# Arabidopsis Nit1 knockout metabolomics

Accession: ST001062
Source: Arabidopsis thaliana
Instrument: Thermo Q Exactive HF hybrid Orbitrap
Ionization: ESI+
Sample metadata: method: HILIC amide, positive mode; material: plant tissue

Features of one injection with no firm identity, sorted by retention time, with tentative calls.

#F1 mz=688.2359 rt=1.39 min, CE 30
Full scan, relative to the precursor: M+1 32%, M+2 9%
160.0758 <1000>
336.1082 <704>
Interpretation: Composition C32H38N3O14+; not identified further. Another ion of the same compound would help confirm this.

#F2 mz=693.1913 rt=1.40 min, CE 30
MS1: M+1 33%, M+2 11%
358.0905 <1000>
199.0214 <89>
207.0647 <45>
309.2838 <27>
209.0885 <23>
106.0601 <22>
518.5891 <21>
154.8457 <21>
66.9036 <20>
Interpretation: Likely formula C16H17NO7 ([2M+Na]+, ion C32H34N2NaO14+). Class: Organooxygen compounds. Another ion of the same compound would help confirm this.

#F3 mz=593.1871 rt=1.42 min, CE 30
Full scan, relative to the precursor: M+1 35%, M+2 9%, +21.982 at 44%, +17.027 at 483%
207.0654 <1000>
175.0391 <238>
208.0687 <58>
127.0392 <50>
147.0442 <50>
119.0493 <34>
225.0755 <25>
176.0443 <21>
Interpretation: Peaks explained: 207.0654 C11H11O4+, 175.0391 C10H7O3+. [M+H]+ of C28H32O14; a weak lead is Disinapoyl Hexoside, COc1cc(C=CC(=O)OC2OC(CO)C(O)C(O)C2OC(=O)C=Cc2cc(OC)c(O)c(OC)c2)cc(OC)c1O or something close to it. Class: Cinnamic acids and derivatives.
Structure candidates for C28H32O14 [M+H]+, most likely first: Disinapoyl Hexoside, COc1cc(C=CC(=O)OC2OC(CO)C(O)C(O)C2OC(=O)C=Cc2cc(OC)c(O)c(OC)c2)cc(OC)c1O: 0.54; COc1cc(C=CC(=O)OC2OC(CO)C(O)C(OC(=O)C=Cc3cc(OC)c(O)c(OC)c3)C2O)cc(OC)c1O: 0.14; COc1cc(C=CC(=O)OCC2OC(OC(=O)C=Cc3cc(OC)c(O)c(OC)c3)C(O)C(O)C2O)cc(OC)c1O: 0.05; none of these: 0.27
